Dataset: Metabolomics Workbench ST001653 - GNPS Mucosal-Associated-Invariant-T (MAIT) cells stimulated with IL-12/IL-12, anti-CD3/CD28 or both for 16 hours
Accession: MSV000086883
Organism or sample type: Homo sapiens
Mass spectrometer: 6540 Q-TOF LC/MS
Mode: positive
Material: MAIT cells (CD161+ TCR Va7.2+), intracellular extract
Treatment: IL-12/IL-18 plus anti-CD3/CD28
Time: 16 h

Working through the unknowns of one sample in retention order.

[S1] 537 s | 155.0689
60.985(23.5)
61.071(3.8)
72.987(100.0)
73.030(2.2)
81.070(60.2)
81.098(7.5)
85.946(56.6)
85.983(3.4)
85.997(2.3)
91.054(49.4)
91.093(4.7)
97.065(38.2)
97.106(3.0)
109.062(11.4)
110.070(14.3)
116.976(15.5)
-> Low-mass fragments fit 110.070 C5H8N3+, 97.065 C6H9O+, 91.054 C7H7+, 81.070 C6H9+.

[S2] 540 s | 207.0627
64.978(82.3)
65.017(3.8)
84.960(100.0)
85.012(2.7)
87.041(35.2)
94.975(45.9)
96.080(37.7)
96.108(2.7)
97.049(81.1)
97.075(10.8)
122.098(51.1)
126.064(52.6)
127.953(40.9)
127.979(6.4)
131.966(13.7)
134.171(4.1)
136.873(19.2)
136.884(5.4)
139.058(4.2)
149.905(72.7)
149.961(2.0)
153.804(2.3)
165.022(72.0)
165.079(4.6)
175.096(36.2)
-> Best ion formula, uncertain: C9H12NaO4+. Another ion of the same compound would help confirm this. Some main peaks are unassigned, so the spectrum may be mixed.

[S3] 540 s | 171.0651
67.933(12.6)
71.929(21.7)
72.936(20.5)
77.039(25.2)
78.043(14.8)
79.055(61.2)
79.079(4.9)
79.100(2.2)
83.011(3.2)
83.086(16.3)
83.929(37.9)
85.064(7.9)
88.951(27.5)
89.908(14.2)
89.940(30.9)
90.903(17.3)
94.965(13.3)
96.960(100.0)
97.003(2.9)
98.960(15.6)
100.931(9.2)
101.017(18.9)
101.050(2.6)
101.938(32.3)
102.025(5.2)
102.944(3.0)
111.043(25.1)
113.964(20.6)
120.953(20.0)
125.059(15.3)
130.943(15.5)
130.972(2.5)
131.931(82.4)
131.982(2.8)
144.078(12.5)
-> Best ion formula, uncertain: C8H11O4+. Some main peaks are unassigned, so the spectrum may be mixed.

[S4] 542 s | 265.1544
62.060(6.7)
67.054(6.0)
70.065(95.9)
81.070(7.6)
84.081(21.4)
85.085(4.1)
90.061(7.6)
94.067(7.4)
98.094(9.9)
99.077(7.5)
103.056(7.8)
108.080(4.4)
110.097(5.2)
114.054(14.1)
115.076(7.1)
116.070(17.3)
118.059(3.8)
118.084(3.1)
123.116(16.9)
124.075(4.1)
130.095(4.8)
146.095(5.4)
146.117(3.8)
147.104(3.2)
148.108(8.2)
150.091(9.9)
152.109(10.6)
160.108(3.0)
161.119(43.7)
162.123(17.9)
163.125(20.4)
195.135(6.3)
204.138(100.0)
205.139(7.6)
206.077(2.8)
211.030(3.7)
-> Best ion formula, uncertain: C14H21N2O3+. Estimated probability 0.89.
Fragment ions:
- 62.060 = C2H8NO+
- 67.054 = C5H7+ (loss of C9H14N2O3)
- 70.065 = C4H8N+ (loss of C10H13NO3)
- 81.070 = C6H9+ (loss of C8H12N2O3)
- 84.081 = C5H10N+ (loss of C9H11NO3)
- 108.080 = C7H10N+ (loss of C7H11NO3)
- 110.097 = C7H12N+ (loss of C7H9NO3)
- 115.076 = C6H11O2+ (loss of C8H10N2O)
- 116.070 = C5H10NO2+ (loss of C9H11NO)
- 124.075 = C7H10NO+ (loss of C7H11NO2)
- 146.095 = C10H12N+ (loss of C4H9NO3)
- 150.091 = C9H12NO+ (loss of C5H9NO2)
- 161.119 = C11H15N+•
- 204.138 = C13H18NO+ (loss of CH3NO2)

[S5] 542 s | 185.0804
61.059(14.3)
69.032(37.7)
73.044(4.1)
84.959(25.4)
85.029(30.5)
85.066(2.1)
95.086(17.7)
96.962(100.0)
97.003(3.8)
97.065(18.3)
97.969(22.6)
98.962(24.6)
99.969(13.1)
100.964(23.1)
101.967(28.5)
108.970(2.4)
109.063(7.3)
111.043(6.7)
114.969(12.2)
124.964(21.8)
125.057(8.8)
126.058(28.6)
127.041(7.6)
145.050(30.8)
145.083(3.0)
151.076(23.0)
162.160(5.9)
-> Best ion formula, uncertain: C9H13O4+. Some main peaks are unassigned, so the spectrum may be mixed.

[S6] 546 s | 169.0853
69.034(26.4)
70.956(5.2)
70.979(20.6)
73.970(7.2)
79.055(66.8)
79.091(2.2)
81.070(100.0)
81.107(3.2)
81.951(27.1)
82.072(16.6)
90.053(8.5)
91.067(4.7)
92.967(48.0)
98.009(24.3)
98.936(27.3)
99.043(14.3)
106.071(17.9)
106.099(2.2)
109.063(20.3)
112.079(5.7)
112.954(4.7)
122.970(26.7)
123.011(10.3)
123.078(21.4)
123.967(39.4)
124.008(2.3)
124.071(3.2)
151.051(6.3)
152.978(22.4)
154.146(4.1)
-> Ion C9H13O3+, likely [M+H]+ of C9H12O3; structure open. Some main peaks are unassigned, so the spectrum may be mixed.

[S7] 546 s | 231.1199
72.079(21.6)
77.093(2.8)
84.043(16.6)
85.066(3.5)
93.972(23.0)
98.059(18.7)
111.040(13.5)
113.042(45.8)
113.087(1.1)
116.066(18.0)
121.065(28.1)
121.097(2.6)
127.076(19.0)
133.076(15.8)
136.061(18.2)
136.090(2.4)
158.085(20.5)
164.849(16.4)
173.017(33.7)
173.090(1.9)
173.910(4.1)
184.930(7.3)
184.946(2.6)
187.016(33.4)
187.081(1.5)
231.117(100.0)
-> Low-mass fragments fit 133.076 C8H9N2+, 121.097 C4H13N2O2+.

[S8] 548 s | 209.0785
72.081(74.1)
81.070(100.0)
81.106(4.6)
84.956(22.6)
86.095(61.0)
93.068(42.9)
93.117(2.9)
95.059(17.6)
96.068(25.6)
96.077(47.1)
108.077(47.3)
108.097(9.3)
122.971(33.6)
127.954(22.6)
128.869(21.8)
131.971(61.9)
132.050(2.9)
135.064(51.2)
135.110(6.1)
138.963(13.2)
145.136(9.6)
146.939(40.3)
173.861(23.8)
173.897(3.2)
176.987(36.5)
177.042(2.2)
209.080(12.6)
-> Low-mass fragments fit 81.070 C6H9+, 72.081 C4H10N+.

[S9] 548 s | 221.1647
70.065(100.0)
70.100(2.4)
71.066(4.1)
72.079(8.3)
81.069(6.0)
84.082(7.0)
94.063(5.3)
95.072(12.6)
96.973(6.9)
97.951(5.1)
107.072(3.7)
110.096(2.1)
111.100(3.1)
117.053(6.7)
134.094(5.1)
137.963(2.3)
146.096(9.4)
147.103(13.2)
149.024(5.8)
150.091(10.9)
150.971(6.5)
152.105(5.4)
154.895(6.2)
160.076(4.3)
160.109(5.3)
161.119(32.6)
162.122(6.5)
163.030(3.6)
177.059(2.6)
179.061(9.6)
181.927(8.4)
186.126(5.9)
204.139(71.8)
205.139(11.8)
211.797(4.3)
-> Ion C13H21N2O+, likely [M+H]+ of C13H20N2O; structure open. Estimated probability 0.81.
Fragment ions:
- 70.065 = C4H8N+ (loss of C9H13NO)
- 81.069 = C6H9+ (loss of C7H12N2O)
- 146.096 = C10H12N+ (loss of C3H9NO)
- 147.103 = C10H13N+•
- 150.091 = C9H12NO+ (loss of C4H9N)
- 161.119 = C11H15N+•
- 204.139 = C13H18NO+ (loss of NH3)

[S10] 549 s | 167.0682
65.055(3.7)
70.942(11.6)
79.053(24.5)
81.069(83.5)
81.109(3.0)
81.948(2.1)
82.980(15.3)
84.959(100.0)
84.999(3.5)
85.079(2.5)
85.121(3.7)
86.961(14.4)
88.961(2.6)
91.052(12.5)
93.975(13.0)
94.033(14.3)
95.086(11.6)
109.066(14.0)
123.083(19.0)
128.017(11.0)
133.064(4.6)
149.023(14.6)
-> Low-mass fragments fit 81.069 C6H9+, 79.053 C6H7+.

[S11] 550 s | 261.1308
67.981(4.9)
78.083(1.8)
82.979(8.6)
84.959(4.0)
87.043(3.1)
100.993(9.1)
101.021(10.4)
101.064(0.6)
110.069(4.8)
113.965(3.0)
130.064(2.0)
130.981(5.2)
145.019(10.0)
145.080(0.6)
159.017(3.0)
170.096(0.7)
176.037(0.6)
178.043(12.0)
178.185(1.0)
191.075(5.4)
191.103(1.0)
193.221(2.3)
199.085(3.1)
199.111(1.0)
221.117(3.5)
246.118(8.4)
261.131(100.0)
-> Low-mass fragments fit 87.043 C4H7O2+.

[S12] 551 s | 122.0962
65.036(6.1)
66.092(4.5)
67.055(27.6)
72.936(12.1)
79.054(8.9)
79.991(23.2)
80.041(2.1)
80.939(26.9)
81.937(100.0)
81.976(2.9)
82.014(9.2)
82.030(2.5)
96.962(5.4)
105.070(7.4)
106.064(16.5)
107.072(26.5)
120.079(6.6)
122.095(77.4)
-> Best ion formula, uncertain: C8H12N+. Some main peaks are unassigned, so the spectrum may be mixed.

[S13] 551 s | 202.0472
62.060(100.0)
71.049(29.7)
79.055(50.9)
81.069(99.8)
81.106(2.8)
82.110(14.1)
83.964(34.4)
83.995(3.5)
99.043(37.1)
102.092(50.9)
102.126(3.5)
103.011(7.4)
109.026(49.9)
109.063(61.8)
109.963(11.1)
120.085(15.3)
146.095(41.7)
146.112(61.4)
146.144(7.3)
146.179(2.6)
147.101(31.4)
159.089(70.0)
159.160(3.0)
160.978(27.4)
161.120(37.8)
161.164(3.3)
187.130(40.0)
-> Low-mass fragments fit 79.055 C6H7+, 71.049 C4H7O+, 62.060 C2H8NO+.

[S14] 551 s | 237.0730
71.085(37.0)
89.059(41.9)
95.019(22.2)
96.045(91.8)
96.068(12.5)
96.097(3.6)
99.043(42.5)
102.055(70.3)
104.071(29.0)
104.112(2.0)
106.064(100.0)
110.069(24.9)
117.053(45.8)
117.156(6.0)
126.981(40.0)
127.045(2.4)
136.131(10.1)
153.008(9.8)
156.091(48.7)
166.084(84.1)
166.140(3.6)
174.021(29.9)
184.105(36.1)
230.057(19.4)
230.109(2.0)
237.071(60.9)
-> Low-mass fragments fit 106.064 C7H8N+, 104.071 C4H10NO2+, 102.055 C4H8NO2+, 96.045 C5H6NO+, 89.059 C4H9O2+, 71.085 C5H11+.

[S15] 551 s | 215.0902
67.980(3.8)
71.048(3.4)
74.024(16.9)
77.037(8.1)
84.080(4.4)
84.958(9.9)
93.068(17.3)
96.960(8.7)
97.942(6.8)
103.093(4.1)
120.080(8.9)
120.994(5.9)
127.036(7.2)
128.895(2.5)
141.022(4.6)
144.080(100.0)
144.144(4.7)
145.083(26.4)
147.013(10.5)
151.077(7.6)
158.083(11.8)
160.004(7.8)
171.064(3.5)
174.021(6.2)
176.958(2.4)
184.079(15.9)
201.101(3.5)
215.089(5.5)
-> Low-mass fragments fit 144.080 C10H10N+, 120.080 C8H10N+.
